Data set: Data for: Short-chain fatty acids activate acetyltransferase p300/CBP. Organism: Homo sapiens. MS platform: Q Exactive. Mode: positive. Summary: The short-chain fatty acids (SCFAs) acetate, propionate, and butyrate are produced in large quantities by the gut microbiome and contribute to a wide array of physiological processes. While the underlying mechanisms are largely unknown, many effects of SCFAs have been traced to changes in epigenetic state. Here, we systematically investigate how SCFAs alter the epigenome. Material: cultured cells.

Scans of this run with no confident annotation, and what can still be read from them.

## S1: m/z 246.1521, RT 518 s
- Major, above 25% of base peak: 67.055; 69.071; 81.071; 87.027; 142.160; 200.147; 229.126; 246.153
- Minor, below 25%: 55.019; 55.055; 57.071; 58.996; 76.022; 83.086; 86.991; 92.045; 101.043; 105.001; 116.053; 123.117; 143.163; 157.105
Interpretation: Likely 2-octyl-1,3-thiazolidine-4-carboxylic acid, CCCCCCCCC1NC(C(=O)O)CS1 (C12H23NO2S, [M+H]+).
Peaks:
  55.019 = C3H3O+
  55.055 = C4H7+
  57.071 = C4H9+
  58.996 = C2H3S+
  67.055 = C5H7+
  69.071 = C5H9+
  76.022 = C2H6NS+
  81.071 = C6H9+
  83.086 = C6H11+
  86.991 = C3H3OS+
  87.027 = C4H7S+
  101.043 = C5H9S+
  105.001 = C3H5O2S+
  116.053 = C5H10NS+
  123.117 = C9H15+
  142.160 = C9H20N+
  157.105 = C9H17S+ (C3H7NO2 lost)
  200.147 = C11H22NS+ (CH2O2 lost)
  229.126 = C12H21O2S+ (NH3 lost)
  246.153 = precursor
Ranked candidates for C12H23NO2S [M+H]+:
  2-octyl-1,3-thiazolidine-4-carboxylic acid, CCCCCCCCC1NC(C(=O)O)CS1 (70%)
  none of these (30%)

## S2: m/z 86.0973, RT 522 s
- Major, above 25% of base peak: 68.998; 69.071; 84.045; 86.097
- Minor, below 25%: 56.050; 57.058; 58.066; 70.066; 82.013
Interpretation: Mass differences fit NH3 to 69.071. By mass alone: 70.066 C4H8N+, 69.071 C5H9+, 58.066 C3H8N+, 56.050 C3H6N+. No formula scored well. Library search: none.

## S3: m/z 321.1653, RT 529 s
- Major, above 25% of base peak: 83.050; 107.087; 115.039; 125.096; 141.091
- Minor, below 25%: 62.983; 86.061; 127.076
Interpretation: Ranked ion formulas (unconfirmed): C13H25N2O7+, score 0.72. If right, neutral C13H24N2O7, [M+H]+. If C13H25N2O7+: fragment formulas: 141.091 C8H13O2+, 127.076 C7H11O2+, 125.096 C8H13O+, 115.039 C5H7O3+, 107.087 C8H11+, 86.061 C4H8NO+, 83.050 C5H7O+. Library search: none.

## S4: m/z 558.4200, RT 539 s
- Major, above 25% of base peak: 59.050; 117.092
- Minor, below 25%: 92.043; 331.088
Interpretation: Tentative composition C27H60NO10+.
Peaks:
  59.050 = C3H7O+
  117.092 = C6H13O2+
Ranked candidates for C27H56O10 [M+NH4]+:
  PPG (9), CC(O)COC(C)COC(C)COC(C)COC(C)COC(C)COC(C)COC(C)COC(C)CO (35%)
  none of these (65%)

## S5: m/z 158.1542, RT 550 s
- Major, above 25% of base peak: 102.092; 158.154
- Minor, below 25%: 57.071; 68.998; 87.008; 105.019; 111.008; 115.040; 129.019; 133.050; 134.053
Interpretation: C9H20NO+; most likely C9H19NO as [M+H]+. No structure assigned.

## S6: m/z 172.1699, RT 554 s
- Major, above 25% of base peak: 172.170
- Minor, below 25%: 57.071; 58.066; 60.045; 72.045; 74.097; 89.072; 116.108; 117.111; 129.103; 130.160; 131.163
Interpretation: Tentatively N,N-Dibutylacetamide, CCCCN(CCCC)C(C)=O (C10H21NO, [M+H]+).
Peaks:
  57.071 = C4H9+
  58.066 = C3H8N+
  60.045 = C2H6NO+
  72.045 = C3H6NO+
  74.097 = C4H12N+ (C6H10O lost)
  116.108 = C6H14NO+ (C4H8 lost)
  130.160 = C8H20N+ (C2H2O lost)
  172.170 = precursor
Ranked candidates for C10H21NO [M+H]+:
  N,N-Dibutylacetamide, CCCCN(CCCC)C(C)=O (70%)
  none of these (30%)

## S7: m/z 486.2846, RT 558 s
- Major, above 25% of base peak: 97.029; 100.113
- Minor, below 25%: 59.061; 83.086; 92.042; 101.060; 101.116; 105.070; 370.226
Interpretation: Ranked ion formulas (unconfirmed): C28H40NO6+, score 0.58. If C28H40NO6+: fragments: 105.070 C8H9+, 100.113 C6H14N+, 97.029 C5H5O2+, 83.086 C6H11+. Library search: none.

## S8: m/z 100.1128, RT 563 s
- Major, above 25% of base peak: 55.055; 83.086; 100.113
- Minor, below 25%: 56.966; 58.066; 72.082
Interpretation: Likely Cyclohexylamine, NC1CCCCC1 (C6H13N, [M+H]+). Likely class: Organonitrogen compounds.
Peaks:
  55.055 = C4H7+ (C2H7N lost)
  58.066 = C3H8N+ (C3H6 lost)
  72.082 = C4H10N+ (C2H4 lost)
  83.086 = C6H11+ (NH3 lost)
  100.113 = precursor
Ranked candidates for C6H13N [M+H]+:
  Cyclohexylamine, NC1CCCCC1 (71%)
  none of these (29%)

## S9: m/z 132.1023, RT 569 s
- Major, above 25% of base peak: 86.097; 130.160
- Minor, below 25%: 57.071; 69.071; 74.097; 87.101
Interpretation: [M+H]+ of C6H13NO2; a weak lead is Leucine, CC(C)CC(N)C(=O)O or something close to it. Likely class: Carboxylic acids and derivatives.
Peaks:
  57.071 = C4H9+ (C2H5NO2 lost)
  69.071 = C5H9+ (CH5NO2 lost)
  74.097 = C4H12N+ (C2H2O2 lost)
  86.097 = C5H12N+ (CH2O2 lost)
Ranked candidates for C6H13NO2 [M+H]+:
  Leucine, CC(C)CC(N)C(=O)O (52%)
  Isoleucine, CCC(C)C(N)C(=O)O (11%)
  Norleucine, CCCCC(N)C(=O)O (3%)
  none of these (34%)

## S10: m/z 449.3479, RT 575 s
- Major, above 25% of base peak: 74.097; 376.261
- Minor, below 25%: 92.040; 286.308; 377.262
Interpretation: By mass alone: 74.097 C4H12N+. Ranked ion formulas (unconfirmed): C25H45N4O3+, score 0.13. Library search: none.

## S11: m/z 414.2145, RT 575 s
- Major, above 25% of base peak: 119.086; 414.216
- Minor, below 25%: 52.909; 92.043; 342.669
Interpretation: Tentatively CC(C)(C)C(=O)Nc1cc(NC(=O)C(C)(C)C)cc(NC(=O)C(C)(C)C)c1 (C21H33N3O3, [M+K]+). This ion alone may not settle the call.
Peaks:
  119.086 = C9H11+
  414.216 = precursor

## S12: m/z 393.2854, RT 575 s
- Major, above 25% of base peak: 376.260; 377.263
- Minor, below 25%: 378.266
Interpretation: Tentative composition C21H37N4O3+.

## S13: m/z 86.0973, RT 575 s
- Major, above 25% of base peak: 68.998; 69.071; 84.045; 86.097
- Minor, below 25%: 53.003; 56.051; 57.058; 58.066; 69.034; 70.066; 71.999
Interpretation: Mass differences fit NH3 to 69.071, C2H4 to 58.066. By mass alone: 70.066 C4H8N+, 69.071 C5H9+, 58.066 C3H8N+, 56.051 C3H6N+. No formula scored well. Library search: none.

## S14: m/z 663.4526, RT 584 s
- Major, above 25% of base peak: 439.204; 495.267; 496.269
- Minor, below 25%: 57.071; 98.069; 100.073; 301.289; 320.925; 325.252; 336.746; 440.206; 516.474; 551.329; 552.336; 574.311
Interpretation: Likely Tris(2,4-di-tert-butylphenyl)phosphate, CC(C)(C)c1ccc(OP(=O)(Oc2ccc(C(C)(C)C)cc2C(C)(C)C)Oc2ccc(C(C)(C)C)cc2C(C)(C)C)c(C(C)(C)C)c1 (C42H63O4P, [M+H]+). Likely class: Organic phosphoric acids and derivatives.
Peaks:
  57.071 = C4H9+
  325.252 = C16H38O4P+
  439.204 = C26H32O4P+
  495.267 = C30H40O4P+
  551.329 = C34H48O4P+
Ranked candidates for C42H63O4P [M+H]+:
  Tris(2,4-di-tert-butylphenyl)phosphate, CC(C)(C)c1ccc(OP(=O)(Oc2ccc(C(C)(C)C)cc2C(C)(C)C)Oc2ccc(C(C)(C)C)cc2C(C)(C)C)c(C(C)(C)C)c1 (80%)
  none of these (20%)

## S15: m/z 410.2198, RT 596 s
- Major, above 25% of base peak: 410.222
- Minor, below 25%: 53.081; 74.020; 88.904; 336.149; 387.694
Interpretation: Tentative composition C25H29N3NaO+.

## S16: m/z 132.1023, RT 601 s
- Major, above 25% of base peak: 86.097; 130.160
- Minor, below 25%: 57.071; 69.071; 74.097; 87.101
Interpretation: [M+H]+ of C6H13NO2; a weak lead is Leucine, CC(C)CC(N)C(=O)O or something close to it. Likely class: Carboxylic acids and derivatives.
Peaks:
  57.071 = C4H9+ (C2H5NO2 lost)
  69.071 = C5H9+ (CH5NO2 lost)
  74.097 = C4H12N+ (C2H2O2 lost)
  86.097 = C5H12N+ (CH2O2 lost)
Ranked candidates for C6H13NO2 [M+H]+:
  Leucine, CC(C)CC(N)C(=O)O (52%)
  Isoleucine, CCC(C)C(N)C(=O)O (11%)
  Norleucine, CCCCC(N)C(=O)O (3%)
  none of these (34%)

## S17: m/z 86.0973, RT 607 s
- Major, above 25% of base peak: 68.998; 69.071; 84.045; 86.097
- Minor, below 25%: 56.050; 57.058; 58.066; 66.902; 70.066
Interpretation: Mass differences fit NH3 to 69.071, C2H4 to 58.066. By mass alone: 70.066 C4H8N+, 69.071 C5H9+, 58.066 C3H8N+, 56.050 C3H6N+. Possible markers: 70.066 (proline immonium). No formula scored well. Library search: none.

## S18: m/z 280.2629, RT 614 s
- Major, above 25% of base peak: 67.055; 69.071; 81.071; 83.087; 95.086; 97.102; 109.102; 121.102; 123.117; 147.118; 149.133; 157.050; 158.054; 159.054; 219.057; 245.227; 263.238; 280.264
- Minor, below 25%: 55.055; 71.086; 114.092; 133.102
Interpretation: A weak lead: FA 18:2 amide, C18H33NO, [M+H]+.
Peaks:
  55.055 = C4H7+
  67.055 = C5H7+
  69.071 = C5H9+
  71.086 = C5H11+
  81.071 = C6H9+
  83.087 = C6H11+
  95.086 = C7H11+
  97.102 = C7H13+
  109.102 = C8H13+
  114.092 = C6H12NO+
  121.102 = C9H13+
  123.117 = C9H15+
  133.102 = C10H13+
  147.118 = C11H15+
  149.133 = C11H17+
  245.227 = C18H29+ (H2O + NH3 lost)
  263.238 = C18H31O+ (NH3 lost)
  280.264 = precursor

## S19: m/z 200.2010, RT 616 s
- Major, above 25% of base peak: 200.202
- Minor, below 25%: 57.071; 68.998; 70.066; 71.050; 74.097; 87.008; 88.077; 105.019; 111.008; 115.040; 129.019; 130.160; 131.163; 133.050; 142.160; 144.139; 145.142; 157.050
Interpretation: C12H26NO+; most likely C12H25NO as [M+H]+. No structure assigned.

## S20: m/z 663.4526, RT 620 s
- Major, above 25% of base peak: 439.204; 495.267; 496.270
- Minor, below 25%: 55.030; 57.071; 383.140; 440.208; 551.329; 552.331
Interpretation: Likely Tris(2,4-di-tert-butylphenyl)phosphate, CC(C)(C)c1ccc(OP(=O)(Oc2ccc(C(C)(C)C)cc2C(C)(C)C)Oc2ccc(C(C)(C)C)cc2C(C)(C)C)c(C(C)(C)C)c1 (C42H63O4P, [M+H]+).
Peaks:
  57.071 = C4H9+
  383.140 = C22H24O4P+
  439.204 = C26H32O4P+
  495.267 = C30H40O4P+
  551.329 = C34H48O4P+
Ranked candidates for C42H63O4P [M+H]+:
  Tris(2,4-di-tert-butylphenyl)phosphate, CC(C)(C)c1ccc(OP(=O)(Oc2ccc(C(C)(C)C)cc2C(C)(C)C)Oc2ccc(C(C)(C)C)cc2C(C)(C)C)c(C(C)(C)C)c1 (82%)
  none of these (18%)

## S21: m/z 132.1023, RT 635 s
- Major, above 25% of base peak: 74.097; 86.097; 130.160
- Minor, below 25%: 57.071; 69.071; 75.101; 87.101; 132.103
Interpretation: Composition C6H14NO2+; not identified further.
Peaks:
  57.071 = C4H9+ (C2H5NO2 lost)
  69.071 = C5H9+ (CH5NO2 lost)
  74.097 = C4H12N+ (C2H2O2 lost)
  86.097 = C5H12N+ (CH2O2 lost)
  132.103 = precursor

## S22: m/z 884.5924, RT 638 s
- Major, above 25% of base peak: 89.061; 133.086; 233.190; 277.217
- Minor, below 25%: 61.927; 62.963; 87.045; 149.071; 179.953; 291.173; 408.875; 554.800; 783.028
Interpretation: Tentatively CC(C)(C)CC(C)(C)c1ccc(OCCOCCOCCOCCOCCOCCOCCOCCOCCOCCOCCOCCOCCOCCOCCO)cc1 (C44H82O16, [M+NH4]+).
Peaks:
  87.045 = C4H7O2+
  89.061 = C4H9O2+
  133.086 = C6H13O3+
  233.190 = C16H25O+
  277.217 = C18H29O2+
Ranked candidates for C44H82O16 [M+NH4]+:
  CC(C)(C)CC(C)(C)c1ccc(OCCOCCOCCOCCOCCOCCOCCOCCOCCOCCOCCOCCOCCOCCOCCO)cc1 (59%)
  none of these (41%)
